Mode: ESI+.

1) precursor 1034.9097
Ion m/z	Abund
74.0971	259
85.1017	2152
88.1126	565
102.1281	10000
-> Ion formula probably C67H120NO6+. Elutes at 16.2 min. Collision energy 40.
Peak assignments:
- 85.1017 C6H13+

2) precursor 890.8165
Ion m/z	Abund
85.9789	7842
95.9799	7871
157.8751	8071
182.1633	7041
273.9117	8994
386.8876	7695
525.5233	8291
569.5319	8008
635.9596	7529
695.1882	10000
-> Ion formula probably C56H108NO6+. Some main peaks are unassigned, so the spectrum may be mixed. Elutes at 16.1 min. Collision energy 40.

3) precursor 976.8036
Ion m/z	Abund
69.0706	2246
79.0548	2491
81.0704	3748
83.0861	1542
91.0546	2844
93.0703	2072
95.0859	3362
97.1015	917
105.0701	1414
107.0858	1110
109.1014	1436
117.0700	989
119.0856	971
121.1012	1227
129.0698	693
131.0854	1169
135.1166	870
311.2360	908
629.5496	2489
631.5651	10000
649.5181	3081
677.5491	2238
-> By mass alone: 135.1166 C10H15+, 131.0854 C10H11+, 129.0698 C10H9+, 121.1012 C9H13+, 119.0856 C9H11+, 117.0700 C9H9+, 109.1014 C8H13+, 107.0858 C8H11+, 105.0701 C8H9+, 97.1015 C7H13+, 95.0859 C7H11+, 93.0703 C7H9+, 91.0546 C7H7+, 83.0861 C6H11+, 81.0704 C6H9+, 79.0548 C6H7+, 69.0706 C5H9+. Formula: undetermined. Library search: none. The spectrum may be mixed. Elutes at 16.2 min. Collision energy 40.

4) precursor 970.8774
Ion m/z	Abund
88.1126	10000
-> Ion formula probably C62H116NO6+. Elutes at 16.2 min. Collision energy 40.

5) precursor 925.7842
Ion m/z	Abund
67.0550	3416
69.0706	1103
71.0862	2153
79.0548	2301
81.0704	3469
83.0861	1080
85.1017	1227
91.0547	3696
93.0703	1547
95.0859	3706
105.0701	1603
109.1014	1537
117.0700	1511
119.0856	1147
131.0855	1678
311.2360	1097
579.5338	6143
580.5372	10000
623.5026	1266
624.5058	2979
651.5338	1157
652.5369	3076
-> By mass alone: 131.0855 C10H11+, 119.0856 C9H11+, 117.0700 C9H9+, 109.1014 C8H13+, 105.0701 C8H9+, 95.0859 C7H11+, 93.0703 C7H9+, 91.0547 C7H7+, 85.1017 C6H13+, 83.0861 C6H11+, 81.0704 C6H9+, 79.0548 C6H7+, 71.0862 C5H11+, 69.0706 C5H9+, 67.0550 C5H7+. Formula: undetermined. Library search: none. The spectrum may be mixed. Elutes at 16.2 min. Collision energy 40.

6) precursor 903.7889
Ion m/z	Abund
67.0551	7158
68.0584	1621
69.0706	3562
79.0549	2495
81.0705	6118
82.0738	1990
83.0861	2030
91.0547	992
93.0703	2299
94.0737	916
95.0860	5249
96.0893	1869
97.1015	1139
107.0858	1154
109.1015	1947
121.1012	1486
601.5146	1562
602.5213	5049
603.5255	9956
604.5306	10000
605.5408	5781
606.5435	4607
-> By mass alone: 121.1012 C9H13+, 109.1015 C8H13+, 107.0858 C8H11+, 97.1015 C7H13+, 95.0860 C7H11+, 93.0703 C7H9+, 91.0547 C7H7+, 83.0861 C6H11+, 81.0705 C6H9+, 79.0549 C6H7+, 69.0706 C5H9+, 67.0551 C5H7+. Formula: undetermined. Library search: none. The spectrum may be mixed. Elutes at 16.1 min. Collision energy 40.

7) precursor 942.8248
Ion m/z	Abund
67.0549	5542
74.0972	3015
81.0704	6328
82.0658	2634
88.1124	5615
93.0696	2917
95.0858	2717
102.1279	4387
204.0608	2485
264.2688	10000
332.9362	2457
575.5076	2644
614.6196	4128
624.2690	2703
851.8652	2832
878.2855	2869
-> By mass alone: 102.1279 C6H16N+, 95.0858 C7H11+, 93.0696 C7H9+, 88.1124 C5H14N+, 82.0658 C5H8N+, 81.0704 C6H9+, 74.0972 C4H12N+, 67.0549 C5H7+. Formula: undetermined. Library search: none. The spectrum may be mixed. Elutes at 16.1 min. Collision energy 40.

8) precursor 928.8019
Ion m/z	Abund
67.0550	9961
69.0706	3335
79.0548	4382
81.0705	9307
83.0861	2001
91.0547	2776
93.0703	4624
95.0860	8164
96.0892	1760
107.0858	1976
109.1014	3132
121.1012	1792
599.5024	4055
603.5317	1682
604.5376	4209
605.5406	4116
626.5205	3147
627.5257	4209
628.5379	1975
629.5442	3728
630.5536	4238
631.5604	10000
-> By mass alone: 121.1012 C9H13+, 109.1014 C8H13+, 107.0858 C8H11+, 95.0860 C7H11+, 93.0703 C7H9+, 91.0547 C7H7+, 83.0861 C6H11+, 81.0705 C6H9+, 79.0548 C6H7+, 69.0706 C5H9+, 67.0550 C5H7+. Formula: undetermined. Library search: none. The spectrum may be mixed. Elutes at 16.2 min. Collision energy 40.

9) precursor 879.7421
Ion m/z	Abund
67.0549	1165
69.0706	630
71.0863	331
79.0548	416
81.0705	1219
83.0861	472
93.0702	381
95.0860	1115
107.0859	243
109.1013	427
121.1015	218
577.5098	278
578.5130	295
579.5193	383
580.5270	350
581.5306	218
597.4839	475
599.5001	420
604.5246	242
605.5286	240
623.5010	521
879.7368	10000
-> By mass alone: 121.1015 C9H13+, 109.1013 C8H13+, 107.0859 C8H11+, 95.0860 C7H11+, 93.0702 C7H9+, 83.0861 C6H11+, 81.0705 C6H9+, 79.0548 C6H7+, 71.0863 C5H11+, 69.0706 C5H9+, 67.0549 C5H7+. Formula: undetermined. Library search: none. Elutes at 16.1 min. Collision energy 40.

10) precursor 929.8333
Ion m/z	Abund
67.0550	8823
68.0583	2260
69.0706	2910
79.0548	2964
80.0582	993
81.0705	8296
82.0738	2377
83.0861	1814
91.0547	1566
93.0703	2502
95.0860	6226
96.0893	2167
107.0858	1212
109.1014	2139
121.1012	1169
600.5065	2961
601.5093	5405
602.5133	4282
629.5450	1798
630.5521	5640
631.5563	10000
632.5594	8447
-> Ion formula probably C58H109N2O6+. This ion alone may not settle the call. Elutes at 16.1 min. Collision energy 40.
Peak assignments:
- 67.0550 C5H7+
- 69.0706 C5H9+
- 79.0548 C6H7+
- 81.0705 C6H9+
- 83.0861 C6H11+
- 91.0547 C7H7+
- 93.0703 C7H9+
- 95.0860 C7H11+
- 107.0858 C8H11+
- 109.1014 C8H13+
- 121.1012 C9H13+
- 601.5093 C38H67NO4+•
- 602.5133 C38H68NO4+
- 629.5450 C36H73N2O6+
- 631.5563 C40H73NO4+•
- 632.5594 C40H74NO4+

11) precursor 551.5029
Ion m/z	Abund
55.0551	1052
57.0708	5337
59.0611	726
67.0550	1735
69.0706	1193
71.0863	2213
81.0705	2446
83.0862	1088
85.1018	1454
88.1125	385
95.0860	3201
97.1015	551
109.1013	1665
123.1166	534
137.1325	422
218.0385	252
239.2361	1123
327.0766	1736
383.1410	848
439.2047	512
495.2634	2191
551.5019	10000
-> Likely formula C35H68O5 ([M+H-H2O]+, ion C35H67O4+). Elutes at 16.1 min. Collision energy 40.
Peak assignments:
- 55.0551 C4H7+
- 57.0708 C4H9+
- 67.0550 C5H7+
- 69.0706 C5H9+
- 71.0863 C5H11+
- 81.0705 C6H9+
- 83.0862 C6H11+
- 85.1018 C6H13+
- 95.0860 C7H11+
- 97.1015 C7H13+
- 109.1013 C8H13+
- 123.1166 C9H15+
- 137.1325 C10H17+
- 551.5019 precursor

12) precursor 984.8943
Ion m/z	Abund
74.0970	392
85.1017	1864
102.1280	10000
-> Ion formula probably C63H118NO6+. Elutes at 16.2 min. Collision energy 40.
Peak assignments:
- 85.1017 C6H13+

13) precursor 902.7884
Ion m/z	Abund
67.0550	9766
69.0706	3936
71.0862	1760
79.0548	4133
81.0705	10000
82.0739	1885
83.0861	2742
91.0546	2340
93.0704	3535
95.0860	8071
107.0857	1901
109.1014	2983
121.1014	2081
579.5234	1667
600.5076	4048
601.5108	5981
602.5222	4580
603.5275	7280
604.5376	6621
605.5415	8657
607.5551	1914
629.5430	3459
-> By mass alone: 121.1014 C9H13+, 109.1014 C8H13+, 107.0857 C8H11+, 95.0860 C7H11+, 93.0704 C7H9+, 91.0546 C7H7+, 83.0861 C6H11+, 81.0705 C6H9+, 79.0548 C6H7+, 71.0862 C5H11+, 69.0706 C5H9+, 67.0550 C5H7+. Formula: undetermined. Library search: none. The spectrum may be mixed. Elutes at 16.2 min. Collision energy 40.

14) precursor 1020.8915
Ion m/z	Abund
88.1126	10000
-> Ion formula probably C66H116NO6+. The selected precursor is its M+2 isotope peak. Elutes at 16.2 min. Collision energy 40.

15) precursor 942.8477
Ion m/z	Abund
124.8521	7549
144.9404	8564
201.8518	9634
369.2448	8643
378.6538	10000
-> Ion formula probably C60H112NO6+. Some main peaks are unassigned, so the spectrum may be mixed. Elutes at 16.1 min. Collision energy 40.

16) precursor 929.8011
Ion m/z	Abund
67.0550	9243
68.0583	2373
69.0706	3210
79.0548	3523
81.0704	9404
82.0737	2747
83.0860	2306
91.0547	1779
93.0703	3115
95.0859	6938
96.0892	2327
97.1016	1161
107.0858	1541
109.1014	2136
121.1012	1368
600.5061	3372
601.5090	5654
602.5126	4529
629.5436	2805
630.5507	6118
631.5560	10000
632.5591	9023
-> By mass alone: 121.1012 C9H13+, 109.1014 C8H13+, 107.0858 C8H11+, 97.1016 C7H13+, 95.0859 C7H11+, 93.0703 C7H9+, 91.0547 C7H7+, 83.0860 C6H11+, 81.0704 C6H9+, 79.0548 C6H7+, 69.0706 C5H9+, 67.0550 C5H7+. Formula: undetermined. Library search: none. The spectrum may be mixed. Elutes at 16.2 min. Collision energy 40.

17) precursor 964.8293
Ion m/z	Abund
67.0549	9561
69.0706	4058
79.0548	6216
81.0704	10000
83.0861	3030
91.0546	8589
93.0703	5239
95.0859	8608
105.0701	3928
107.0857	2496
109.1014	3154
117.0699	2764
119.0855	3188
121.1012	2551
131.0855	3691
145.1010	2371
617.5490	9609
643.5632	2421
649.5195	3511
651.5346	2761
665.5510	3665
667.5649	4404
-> Ion formula probably C60H111NNaO6+. This ion alone may not settle the call. Elutes at 16.2 min. Collision energy 40.
Peak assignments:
- 67.0549 C5H7+
- 69.0706 C5H9+
- 79.0548 C6H7+
- 81.0704 C6H9+
- 83.0861 C6H11+
- 91.0546 C7H7+
- 93.0703 C7H9+
- 95.0859 C7H11+
- 105.0701 C8H9+
- 107.0857 C8H11+
- 109.1014 C8H13+
- 117.0699 C9H9+
- 119.0855 C9H11+
- 121.1012 C9H13+
- 131.0855 C10H11+
- 145.1010 C11H13+
- 643.5632 C40H76NaO4+
- 649.5195 C41H70NaO4+
- 651.5346 C41H72NaO4+
- 665.5510 C42H74NaO4+

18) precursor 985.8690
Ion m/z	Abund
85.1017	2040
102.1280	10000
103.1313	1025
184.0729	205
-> By mass alone: 102.1280 C6H16N+, 85.1017 C6H13+. Formula: undetermined. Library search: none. The spectrum may be mixed. Elutes at 16.2 min. Collision energy 40.

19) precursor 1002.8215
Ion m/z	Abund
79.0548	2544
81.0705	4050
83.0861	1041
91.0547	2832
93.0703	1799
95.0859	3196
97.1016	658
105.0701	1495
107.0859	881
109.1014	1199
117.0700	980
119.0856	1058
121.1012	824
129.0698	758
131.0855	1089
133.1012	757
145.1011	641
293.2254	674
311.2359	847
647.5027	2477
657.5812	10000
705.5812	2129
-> By mass alone: 145.1011 C11H13+, 133.1012 C10H13+, 131.0855 C10H11+, 129.0698 C10H9+, 121.1012 C9H13+, 119.0856 C9H11+, 117.0700 C9H9+, 109.1014 C8H13+, 107.0859 C8H11+, 105.0701 C8H9+, 97.1016 C7H13+, 95.0859 C7H11+, 93.0703 C7H9+, 91.0547 C7H7+, 83.0861 C6H11+, 81.0705 C6H9+, 79.0548 C6H7+. Formula: undetermined. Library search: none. The spectrum may be mixed. Elutes at 16.2 min. Collision energy 40.

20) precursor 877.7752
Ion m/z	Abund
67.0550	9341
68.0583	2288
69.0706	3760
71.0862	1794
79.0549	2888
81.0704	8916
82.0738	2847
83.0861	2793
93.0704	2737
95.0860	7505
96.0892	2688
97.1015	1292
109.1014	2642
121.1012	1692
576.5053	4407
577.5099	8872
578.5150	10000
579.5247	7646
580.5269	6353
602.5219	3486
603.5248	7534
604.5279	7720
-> By mass alone: 121.1012 C9H13+, 109.1014 C8H13+, 97.1015 C7H13+, 95.0860 C7H11+, 93.0704 C7H9+, 83.0861 C6H11+, 81.0704 C6H9+, 79.0549 C6H7+, 71.0862 C5H11+, 69.0706 C5H9+, 67.0550 C5H7+. Formula: undetermined. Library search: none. The spectrum may be mixed. Elutes at 16.1 min. Collision energy 40.

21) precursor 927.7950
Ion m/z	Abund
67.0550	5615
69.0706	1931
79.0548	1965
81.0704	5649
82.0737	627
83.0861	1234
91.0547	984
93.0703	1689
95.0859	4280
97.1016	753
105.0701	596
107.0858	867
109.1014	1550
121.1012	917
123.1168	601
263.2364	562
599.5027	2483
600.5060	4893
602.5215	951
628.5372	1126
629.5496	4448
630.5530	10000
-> By mass alone: 123.1168 C9H15+, 121.1012 C9H13+, 109.1014 C8H13+, 107.0858 C8H11+, 105.0701 C8H9+, 97.1016 C7H13+, 95.0859 C7H11+, 93.0703 C7H9+, 91.0547 C7H7+, 83.0861 C6H11+, 81.0704 C6H9+, 79.0548 C6H7+, 69.0706 C5H9+, 67.0550 C5H7+. Formula: undetermined. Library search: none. The spectrum may be mixed. Elutes at 16.1 min. Collision energy 40.

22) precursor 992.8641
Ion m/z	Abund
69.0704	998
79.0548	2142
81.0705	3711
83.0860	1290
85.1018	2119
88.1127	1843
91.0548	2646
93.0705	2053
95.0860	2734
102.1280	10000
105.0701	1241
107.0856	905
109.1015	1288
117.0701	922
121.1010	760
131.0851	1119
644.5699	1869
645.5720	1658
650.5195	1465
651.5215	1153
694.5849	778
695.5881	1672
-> Ion formula probably C62H115NNaO6+. This ion alone may not settle the call. Elutes at 16.2 min. Collision energy 40.
Peak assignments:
- 69.0704 C5H9+
- 79.0548 C6H7+
- 81.0705 C6H9+
- 83.0860 C6H11+
- 85.1018 C6H13+
- 88.1127 C5H14N+
- 91.0548 C7H7+
- 93.0705 C7H9+
- 95.0860 C7H11+
- 102.1280 C6H16N+
- 105.0701 C8H9+
- 107.0856 C8H11+
- 109.1015 C8H13+
- 117.0701 C9H9+
- 121.1010 C9H13+
- 131.0851 C10H11+
- 651.5215 C40H70NNaO4+•
- 695.5881 C43H78NNaO4+•

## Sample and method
Species: Mus musculus
Mass spectrometer: Thermo Q Exactive Plus Orbitrap
Material: heart
Time: 3 days post-surgery
Method: positive ion mode, reversed phase C18
Genotype: Fgf21 floxed control (wild type)
Treatment: sham surgery (control)
Sample metadata: surgery: Sham
Project: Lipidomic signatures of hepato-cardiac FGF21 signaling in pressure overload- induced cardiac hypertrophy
